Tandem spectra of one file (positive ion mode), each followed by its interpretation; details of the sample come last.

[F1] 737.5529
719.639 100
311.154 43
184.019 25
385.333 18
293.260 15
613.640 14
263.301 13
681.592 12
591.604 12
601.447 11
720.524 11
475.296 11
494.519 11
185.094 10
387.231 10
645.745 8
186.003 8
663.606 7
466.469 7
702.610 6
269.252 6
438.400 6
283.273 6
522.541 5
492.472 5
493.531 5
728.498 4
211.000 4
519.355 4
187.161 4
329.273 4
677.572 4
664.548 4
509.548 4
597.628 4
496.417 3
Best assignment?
Best ion formula, uncertain: C42H78N2O6P+. A better scan would help confirm this. Observed at 61.3 min.

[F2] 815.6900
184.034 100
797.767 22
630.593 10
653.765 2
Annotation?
Best ion formula, uncertain: C47H96N2O6P+. A better scan would help confirm this. Much of the strong signal is not assigned to this ion. Observed at 61.3 min.

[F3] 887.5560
627.558 100
282.989 44
605.594 24
869.659 7
645.661 5
341.319 4 C25H41+
Which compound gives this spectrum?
Tentatively the lipid PI 38:4 (C47H83O13P, [M+H]+). A better scan would help confirm this. Observed at 61.6 min.

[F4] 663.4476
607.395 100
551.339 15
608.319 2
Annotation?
Composition C42H64O4P+; not identified further. A better scan would help confirm this. Observed at 61.7 min.

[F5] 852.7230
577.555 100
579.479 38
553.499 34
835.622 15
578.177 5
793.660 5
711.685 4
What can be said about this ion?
Best ion formula, uncertain: C51H98NO8+. A better scan would help confirm this. Observed at 61.7 min.

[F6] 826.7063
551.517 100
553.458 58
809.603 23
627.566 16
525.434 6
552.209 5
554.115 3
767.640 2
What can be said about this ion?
Composition C49H96NO8+; not identified further. A better scan would help confirm this. Observed at 62.0 min.

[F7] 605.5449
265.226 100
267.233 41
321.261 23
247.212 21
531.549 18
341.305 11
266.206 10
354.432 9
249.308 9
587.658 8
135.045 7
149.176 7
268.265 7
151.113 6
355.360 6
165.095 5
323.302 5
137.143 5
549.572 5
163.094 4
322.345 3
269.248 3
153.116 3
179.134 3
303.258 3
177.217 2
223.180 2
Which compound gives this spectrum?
Composition C39H73O4+; not identified further. A better scan would help confirm this. Observed at 62.0 min.

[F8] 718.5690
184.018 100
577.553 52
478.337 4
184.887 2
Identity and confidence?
Best ion formula, uncertain: C40H81NO7P+. A better scan would help confirm this. Much of the strong signal is not assigned to this ion. Observed at 62.2 min.

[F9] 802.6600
184.060 100 C8H10NO4+
661.686 71
603.592 10
759.640 6
617.620 5
743.500 3
784.750 3
785.737 3
185.155 2
What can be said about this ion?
Tentatively the lipid PC O-38:1 (C46H92NO7P, [M+H]+). A better scan would help confirm this. Observed at 62.2 min.

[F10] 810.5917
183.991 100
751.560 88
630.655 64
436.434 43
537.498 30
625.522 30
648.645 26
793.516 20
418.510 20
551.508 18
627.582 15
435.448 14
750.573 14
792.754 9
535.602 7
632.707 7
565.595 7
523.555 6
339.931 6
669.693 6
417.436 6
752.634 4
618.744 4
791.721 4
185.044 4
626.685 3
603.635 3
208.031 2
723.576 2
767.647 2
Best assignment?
Best ion formula, uncertain: C46H85NO8P+. A better scan would help confirm this. Observed at 62.3 min.

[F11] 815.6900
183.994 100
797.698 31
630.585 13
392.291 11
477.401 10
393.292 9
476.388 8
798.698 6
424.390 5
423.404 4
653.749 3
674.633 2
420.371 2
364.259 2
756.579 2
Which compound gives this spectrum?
Best ion formula, uncertain: C47H96N2O6P+. A better scan would help confirm this. Observed at 62.4 min.

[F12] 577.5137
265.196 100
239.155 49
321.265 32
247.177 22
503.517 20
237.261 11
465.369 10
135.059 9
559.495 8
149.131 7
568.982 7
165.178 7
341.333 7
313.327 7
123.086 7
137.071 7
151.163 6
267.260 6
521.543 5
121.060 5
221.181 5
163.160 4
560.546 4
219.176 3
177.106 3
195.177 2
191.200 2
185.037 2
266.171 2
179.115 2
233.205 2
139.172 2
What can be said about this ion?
Composition C37H69O4+; not identified further. A better scan would help confirm this. Observed at 62.4 min.

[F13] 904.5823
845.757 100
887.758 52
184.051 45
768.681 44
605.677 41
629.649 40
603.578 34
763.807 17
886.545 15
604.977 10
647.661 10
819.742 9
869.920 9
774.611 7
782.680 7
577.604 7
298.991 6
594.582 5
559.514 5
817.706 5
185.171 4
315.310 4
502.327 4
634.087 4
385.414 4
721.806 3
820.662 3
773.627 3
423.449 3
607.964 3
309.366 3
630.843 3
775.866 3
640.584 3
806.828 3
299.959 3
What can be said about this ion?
Best ion formula, uncertain: C47H87NO13P+. Much of the strong signal is not assigned to this ion. Observed at 62.6 min.

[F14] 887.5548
627.551 100 C38H75O6+
282.979 52 C5H9NaO10P+
612.626 27
870.688 25
605.658 20
611.663 9
341.356 5
540.585 5
539.505 4
645.624 4
869.527 4
628.625 3
603.434 3
269.174 2
343.291 2
Which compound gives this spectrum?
C45H85NaO13P+; most likely C45H85O13P as [M+Na]+. No structure assigned. Class: Glycerophospholipids. A better scan would help confirm this. Observed at 62.6 min.

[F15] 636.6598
268.298 100 C18H38N+
618.651 45 C42H84NO+
368.386 33 C24H50NO+
286.309 16 C18H40NO+
320.057 2
617.957 2
111.145 2
Identity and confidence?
Tentatively N-[(2S,3R)-3-hydroxyoctadecan-2-yl]tetracosanamide, CCCCCCCCCCCCCCCCCCCCCCCC(=O)NC(C)C(O)CCCCCCCCCCCCCCC or a related isomer (C42H85NO2, [M+H]+). Observed at 62.7 min.
Structure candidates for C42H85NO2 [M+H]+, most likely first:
- N-[(2S,3R)-3-hydroxyoctadecan-2-yl]tetracosanamide, CCCCCCCCCCCCCCCCCCCCCCCC(=O)NC(C)C(O)CCCCCCCCCCCCCCC (0.53)
- N-(1-hydroxyoctadecan-2-yl)tetracosanamide, CCCCCCCCCCCCCCCCCCCCCCCC(=O)NC(CO)CCCCCCCCCCCCCCCC (0.05)
- not listed (0.42)

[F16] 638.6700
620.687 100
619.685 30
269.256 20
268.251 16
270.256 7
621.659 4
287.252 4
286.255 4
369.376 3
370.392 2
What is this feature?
Likely inorganic or metal-containing ion. A better scan would help confirm this. Observed at 62.9 min.

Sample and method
Sample origin: Homo sapiens
Instrument: LTQ Orbitrap Velos
Preparation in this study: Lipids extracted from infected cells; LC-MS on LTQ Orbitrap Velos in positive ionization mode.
Material: cells
Dose: MOI 5
Strain: 2B4
Method: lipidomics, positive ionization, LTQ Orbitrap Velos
Time: 24 h post-infection
Treatment: icSARS-CoV delta ORF6 mutant infection
Data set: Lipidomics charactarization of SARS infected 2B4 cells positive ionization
Keywords: proteomics
Accession: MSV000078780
